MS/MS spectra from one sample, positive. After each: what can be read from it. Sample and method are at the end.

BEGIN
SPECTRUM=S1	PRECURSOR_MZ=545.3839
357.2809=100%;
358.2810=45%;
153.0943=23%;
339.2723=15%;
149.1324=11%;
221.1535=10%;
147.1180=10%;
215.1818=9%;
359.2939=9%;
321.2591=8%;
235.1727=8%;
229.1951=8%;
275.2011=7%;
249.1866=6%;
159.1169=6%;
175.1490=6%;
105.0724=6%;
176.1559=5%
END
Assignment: By mass alone: 147.1180 C11H15+. Formula: undetermined. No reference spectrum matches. Observed at 7.9 min.

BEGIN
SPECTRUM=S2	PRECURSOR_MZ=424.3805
154.1240=100% C9H16NO+;
155.1286=13%;
184.8884=12%
END
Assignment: Best ion formula, uncertain: C26H50NO3+. Observed at 8.7 min.
Ranked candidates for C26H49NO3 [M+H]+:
- CCCCCCCCCCCCCCCCOC(=O)C(CC(C)C)NC(=O)C1CC1 (36%)
- CCCCCCCCCCCCCCCCOC(=O)C1CCCN1C(=O)C(C)(C)C (4%)
- not listed (60%)

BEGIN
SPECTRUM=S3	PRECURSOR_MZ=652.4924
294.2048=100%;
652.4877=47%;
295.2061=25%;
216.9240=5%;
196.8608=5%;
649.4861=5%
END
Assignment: Formula candidates: C34H71NO8P+, score 0.12. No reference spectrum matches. Observed at 9.4 min.

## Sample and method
Organism: Homo sapiens
Instrument: maXis
Preparation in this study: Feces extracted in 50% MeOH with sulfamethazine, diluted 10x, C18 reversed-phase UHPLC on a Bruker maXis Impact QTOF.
Treatment: with buffer
Method: C18 RP-UHPLC, Bruker maXis Impact
Clinical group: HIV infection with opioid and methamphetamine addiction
Material: feces
Extract: 50% methanol
Study: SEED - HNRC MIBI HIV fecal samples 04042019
